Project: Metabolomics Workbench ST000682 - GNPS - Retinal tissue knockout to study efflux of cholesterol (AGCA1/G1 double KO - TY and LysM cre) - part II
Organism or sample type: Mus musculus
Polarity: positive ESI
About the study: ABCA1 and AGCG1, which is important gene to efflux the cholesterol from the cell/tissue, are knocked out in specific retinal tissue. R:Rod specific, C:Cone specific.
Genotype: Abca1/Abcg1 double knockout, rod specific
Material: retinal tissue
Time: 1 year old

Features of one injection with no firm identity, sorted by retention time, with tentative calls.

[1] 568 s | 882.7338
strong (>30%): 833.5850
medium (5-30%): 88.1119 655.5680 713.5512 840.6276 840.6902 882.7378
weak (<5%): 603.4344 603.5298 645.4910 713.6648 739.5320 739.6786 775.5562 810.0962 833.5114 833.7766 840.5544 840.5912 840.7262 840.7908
Neutral losses: C3H6 to 840.6902. Small ions: 88.1119 C5H14N+.

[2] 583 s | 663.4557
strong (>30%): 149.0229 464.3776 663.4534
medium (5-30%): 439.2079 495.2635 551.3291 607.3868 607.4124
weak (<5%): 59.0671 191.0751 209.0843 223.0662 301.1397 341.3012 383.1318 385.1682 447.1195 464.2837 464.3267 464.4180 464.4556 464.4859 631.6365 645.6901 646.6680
Best ion formula, uncertain: C42H64O4P+.

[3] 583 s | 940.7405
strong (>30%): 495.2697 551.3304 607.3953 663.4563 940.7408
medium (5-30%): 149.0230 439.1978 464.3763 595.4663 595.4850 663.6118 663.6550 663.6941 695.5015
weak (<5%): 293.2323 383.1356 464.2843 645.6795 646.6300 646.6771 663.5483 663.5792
Best ion formula, uncertain: C61H98NO6+.

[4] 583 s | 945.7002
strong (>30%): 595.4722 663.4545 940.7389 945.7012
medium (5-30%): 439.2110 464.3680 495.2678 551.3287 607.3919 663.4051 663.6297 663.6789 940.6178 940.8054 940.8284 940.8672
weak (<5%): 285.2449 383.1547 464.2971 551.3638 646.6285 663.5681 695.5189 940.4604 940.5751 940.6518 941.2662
Composition C61H94NaO6+; not identified further. Another ion of the same compound would help confirm this.

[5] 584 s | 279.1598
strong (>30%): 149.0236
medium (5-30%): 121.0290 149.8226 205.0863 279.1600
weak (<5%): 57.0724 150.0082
[M+H]+ of C16H22O4; probably Dibutyl phthalate, CCCCOC(=O)c1ccccc1C(=O)OCCCC or a near isomer. Class: Benzene and substituted derivatives.
Structure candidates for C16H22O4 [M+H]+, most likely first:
  0.79 Dibutyl phthalate, CCCCOC(=O)c1ccccc1C(=O)OCCCC
  0.05 Diisobutyl phthalate, CC(C)COC(=O)c1ccccc1C(=O)OCC(C)C
  0.16 something else
Fragment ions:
  121.0290 = C7H5O2+
  149.0236 = C8H5O3+
  205.0863 = C12H13O3+
  279.1600 = precursor

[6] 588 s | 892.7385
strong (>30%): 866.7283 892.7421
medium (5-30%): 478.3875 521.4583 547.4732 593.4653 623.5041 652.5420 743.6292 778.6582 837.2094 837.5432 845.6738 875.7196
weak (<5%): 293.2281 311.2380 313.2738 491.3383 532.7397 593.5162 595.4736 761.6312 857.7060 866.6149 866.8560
Best ion formula, uncertain: C57H98NO6+.
Fragment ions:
  478.3875 = C29H52NO4+
  521.4583 = C33H61O4+
  547.4732 = C35H63O4+
  623.5041 = C41H67O4+
  652.5420 = C43H72O4+•
  743.6292 = C51H83O3+
  857.7060 = C57H93O5+
  866.7283 = C55H96NO6+
  892.7421 = precursor

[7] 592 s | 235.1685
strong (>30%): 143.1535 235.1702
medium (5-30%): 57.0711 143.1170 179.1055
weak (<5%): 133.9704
Composition C15H23O2+; not identified further. This scan alone may not settle the call. Some main peaks are unassigned, so the spectrum may be mixed.

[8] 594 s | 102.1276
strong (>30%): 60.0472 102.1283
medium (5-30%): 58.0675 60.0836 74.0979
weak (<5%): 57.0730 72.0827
Best ion formula, uncertain: C6H16N+.

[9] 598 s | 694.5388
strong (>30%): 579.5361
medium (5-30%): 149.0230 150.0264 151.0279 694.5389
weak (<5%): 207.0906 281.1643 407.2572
Composition C37H77NO8P+; not identified further.

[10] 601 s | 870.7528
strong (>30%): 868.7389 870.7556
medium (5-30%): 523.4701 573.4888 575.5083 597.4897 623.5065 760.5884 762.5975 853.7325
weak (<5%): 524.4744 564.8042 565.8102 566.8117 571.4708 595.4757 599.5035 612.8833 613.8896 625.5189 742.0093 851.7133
Composition C55H100NO6+; not identified further.

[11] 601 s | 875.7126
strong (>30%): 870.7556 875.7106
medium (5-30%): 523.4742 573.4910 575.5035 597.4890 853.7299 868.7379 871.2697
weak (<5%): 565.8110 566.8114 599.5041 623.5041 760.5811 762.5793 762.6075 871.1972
Best ion formula, uncertain: C55H96NaO6+.

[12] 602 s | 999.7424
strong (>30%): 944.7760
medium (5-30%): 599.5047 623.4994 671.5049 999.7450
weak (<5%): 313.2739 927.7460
Best ion formula, uncertain: C65H100NaO6+. Another ion of the same compound would help confirm this. Some main peaks are unassigned, so the spectrum may be mixed.

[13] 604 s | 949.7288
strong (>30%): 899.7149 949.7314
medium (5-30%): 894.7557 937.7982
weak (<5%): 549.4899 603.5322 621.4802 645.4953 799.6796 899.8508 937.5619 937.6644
Best ion formula, uncertain: C61H98NaO6+.
Fragment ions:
  549.4899 = C35H65O4+
  949.7314 = precursor

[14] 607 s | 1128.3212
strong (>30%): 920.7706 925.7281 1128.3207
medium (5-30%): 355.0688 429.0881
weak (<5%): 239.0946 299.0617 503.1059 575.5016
Likely siloxane background ion. This scan alone may not settle the call.

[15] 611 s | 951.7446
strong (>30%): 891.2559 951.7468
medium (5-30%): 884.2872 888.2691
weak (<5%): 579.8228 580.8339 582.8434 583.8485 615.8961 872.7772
Best ion formula, uncertain: C63H99O6+. This scan alone may not settle the call. Some main peaks are unassigned, so the spectrum may be mixed.

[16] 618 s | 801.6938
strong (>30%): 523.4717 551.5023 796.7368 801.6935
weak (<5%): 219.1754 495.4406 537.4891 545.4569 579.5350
Composition C49H94NaO6+; not identified further. Another ion of the same compound would help confirm this.

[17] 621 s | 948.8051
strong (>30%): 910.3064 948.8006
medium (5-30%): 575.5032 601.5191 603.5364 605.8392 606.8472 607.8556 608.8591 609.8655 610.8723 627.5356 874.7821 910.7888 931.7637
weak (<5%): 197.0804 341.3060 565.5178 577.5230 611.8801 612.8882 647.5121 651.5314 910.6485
Best ion formula, uncertain: C61H106NO6+.

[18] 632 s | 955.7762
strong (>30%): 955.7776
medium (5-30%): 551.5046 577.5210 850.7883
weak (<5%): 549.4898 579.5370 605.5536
Best ion formula, uncertain: C63H103O6+.
Fragment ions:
  549.4898 = C35H65O4+
  551.5046 = C35H67O4+
  577.5210 = C37H69O4+
  579.5370 = C37H71O4+
  850.7883 = C61H102O+•
  955.7776 = precursor

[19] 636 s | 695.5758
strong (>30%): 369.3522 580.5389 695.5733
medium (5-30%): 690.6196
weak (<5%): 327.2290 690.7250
Likely the lipid CE 20:4 (C47H76O2, [M+Na]+).
Fragment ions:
  327.2290 = C20H32NaO2+
  369.3522 = C27H45+
  695.5733 = precursor
